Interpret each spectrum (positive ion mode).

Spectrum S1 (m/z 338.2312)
85.0277, int 107 = C4H5O2+
89.0402, int 103
110.0699, int 147
115.0627, int 74
117.0351, int 333
132.9870, int 73
133.1018, int 71 = C10H13+
144.0810, int 218
145.0288, int 999 = C9H5O2+
149.0592, int 222 = C9H9O2+
176.0783, int 85
177.0553, int 523 = C10H9O3+
178.0626, int 82
213.1255, int 92
Result: Best ion formula, uncertain: C19H32NO4+. Retention 5.0 min.

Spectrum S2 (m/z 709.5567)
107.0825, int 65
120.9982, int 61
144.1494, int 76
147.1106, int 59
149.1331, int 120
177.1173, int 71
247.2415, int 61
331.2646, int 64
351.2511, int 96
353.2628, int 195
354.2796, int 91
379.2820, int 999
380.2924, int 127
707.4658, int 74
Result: Low-mass fragments fit 149.1331 C11H17+, 144.1494 C7H18N3+. Retention 8.3 min.

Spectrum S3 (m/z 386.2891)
84.0855, int 56
95.0863, int 999 = C7H11+
96.0944, int 73
97.1043, int 49
109.1008, int 404 = C8H13+
111.0479, int 65
123.1167, int 124 = C9H15+
131.0887, int 50
144.0999, int 85
165.1647, int 101
183.1731, int 164 = C12H23O+
197.1915, int 59
239.1502, int 68
386.2874, int 224 = C21H40NO5+ (precursor)
Result: Best ion formula, uncertain: C21H40NO5+. Retention 6.0 min.
Chance of each structure for C21H36O5 [M+NH4]+: Carboprost, CCCCCC(C)(O)C=CC1C(O)CC(O)C1CC=CCCCC(=O)O: 28% | COC(=O)C(C)C1CCC(C)(CCC2=C(C)C(OC)CCC2(C)C)OO1: 6% | not listed: 66%

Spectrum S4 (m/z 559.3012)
144.1034, int 107
147.1162, int 74 = C11H15+
148.0037, int 999
163.0588, int 69 = C6H11O5+
215.1458, int 68 = C12H23OS+
231.1081, int 91
290.2070, int 213 = C16H29NNaO2+
345.1425, int 68
374.2296, int 71
375.2164, int 202
398.1901, int 168
430.2253, int 84
500.2208, int 113
559.3002, int 416 = C25H48N2NaO8S+ (precursor)
Result: Likely formula C25H48N2O8S ([M+Na]+, ion C25H48N2NaO8S+). Likely class: Fatty Acyls. Retention 4.8 min.
Chance of each structure for C25H48N2O8S [M+Na]+: C[N+](C)(C)CC(CC(=O)[O-])OC(=O)CCCCCCCCCCCCCCC(=O)NCCS(=O)(=O)O (in silico): 22% | not listed: 78%

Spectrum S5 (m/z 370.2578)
93.0690, int 172 = C7H9+
107.0840, int 201
121.0637, int 83 = C8H9O+
121.1069, int 76
125.0604, int 206 = C7H9O2+
135.1197, int 78
139.0757, int 125 = C8H11O2+
147.1162, int 101 = C11H15+
149.1316, int 999 = C11H17+
150.1363, int 172
167.1040, int 82
191.1427, int 191 = C13H19O+
209.1547, int 185
252.1746, int 100 = C18H22N+
Result: Best ion formula, uncertain: C20H36NO5+. Retention 5.3 min.

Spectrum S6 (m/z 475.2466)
85.0292, int 999 = C4H5O2+
109.1020, int 168 = C8H13+
122.0235, int 186 = C6H4NO2+
123.1195, int 252
130.0872, int 219
135.1190, int 183
144.1022, int 466 = C7H14NO2+
151.1109, int 251 = C10H15O+
169.1221, int 293 = C10H17O2+
253.1400, int 573 = C9H21N2O6+
256.1522, int 263
279.2269, int 172 = C13H31N2O4+
299.1441, int 148 = C19H23OS+
475.2470, int 390 = C22H39N2O7S+ (precursor)
Result: Likely formula C22H38N2O7S ([M+H]+, ion C22H39N2O7S+). Retention 4.5 min.
Chance of each structure for C22H38N2O7S [M+H]+: CCCCCC=CC(CC(=O)OC(CC(=O)[O-])C[N+](C)(C)C)SCC(NC(C)=O)C(=O)O (in silico): 17% | not listed: 83%

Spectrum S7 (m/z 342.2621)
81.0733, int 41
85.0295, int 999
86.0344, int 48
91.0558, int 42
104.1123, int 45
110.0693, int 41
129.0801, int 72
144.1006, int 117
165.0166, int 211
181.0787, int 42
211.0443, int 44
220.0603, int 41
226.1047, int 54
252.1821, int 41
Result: Best ion formula, uncertain: C19H36NO4+. Retention 5.9 min.

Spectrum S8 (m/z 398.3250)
85.0286, int 999 = C4H5O2+
86.0339, int 228
95.0871, int 101
97.0680, int 51
107.0876, int 62
109.1049, int 52
110.0746, int 49
135.1191, int 72
139.1151, int 52
144.1019, int 252 = C7H14NO2+
145.1040, int 53
219.2028, int 62
227.0957, int 48
398.3213, int 154 = C23H44NO4+ (precursor)
Result: Ion formula C23H44NO4+; adduct and structure open. This scan alone may not settle the call. Retention 7.6 min.

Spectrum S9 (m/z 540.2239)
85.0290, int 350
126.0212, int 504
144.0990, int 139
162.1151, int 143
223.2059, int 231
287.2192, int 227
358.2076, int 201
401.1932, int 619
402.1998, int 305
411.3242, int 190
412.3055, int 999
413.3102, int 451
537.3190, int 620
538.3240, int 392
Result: Best ion formula, uncertain: C24H39NNaO9S+. Another ion of the same compound would help confirm this. Retention 4.8 min.

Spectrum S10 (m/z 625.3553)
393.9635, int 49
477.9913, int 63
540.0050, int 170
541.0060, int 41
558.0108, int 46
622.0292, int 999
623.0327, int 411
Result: Best ion formula, uncertain: C40H49O6+. The call may need more than this one scan. Much of the strong signal is not assigned to this ion. Retention 4.5 min.

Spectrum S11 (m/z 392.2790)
79.0540, int 88 = C6H7+
85.0292, int 999 = C4H5O2+
91.0541, int 336 = C7H7+
93.0710, int 246
105.0708, int 257
109.1000, int 130 = C8H13+
119.0839, int 145
129.0736, int 121
131.0843, int 110
133.1020, int 122 = C10H13+
144.1012, int 170 = C7H14NO2+
147.1141, int 168
171.1175, int 94 = C13H15+
187.1482, int 79 = C14H19+
Result: Likely formula C23H37NO4 ([M+H]+, ion C23H38NO4+). Likely class: Fatty Acyls. Retention 6.3 min.

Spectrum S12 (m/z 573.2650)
81.0675, int 76
95.0874, int 75
113.0234, int 62 = C5H5O3+
151.0729, int 116 = C7H12NaO2+
175.0759, int 74 = C11H11O2+
177.0514, int 96 = C8H10NaO3+
191.1100, int 76
241.1951, int 114 = C18H25+
280.2153, int 59
315.2114, int 73 = C24H27+
332.1668, int 65
397.2375, int 999 = C25H33O4+
398.2332, int 244
573.2718, int 133 = C29H42NaO10+ (precursor)
Result: Best ion formula, uncertain: C29H42NaO10+. Retention 5.7 min.

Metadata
Sample origin: Mus musculus
MS platform: maXis
Preparation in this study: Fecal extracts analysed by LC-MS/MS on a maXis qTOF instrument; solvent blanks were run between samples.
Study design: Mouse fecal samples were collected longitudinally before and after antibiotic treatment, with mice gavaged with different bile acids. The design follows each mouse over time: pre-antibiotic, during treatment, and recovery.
Method: maXis qTOF, LC-MS/MS
Material: feces
Treatment: antibiotics (ampicillin, vancomycin, neomycin, metronidazole) and bile acid gavage
Time: week 1
Title: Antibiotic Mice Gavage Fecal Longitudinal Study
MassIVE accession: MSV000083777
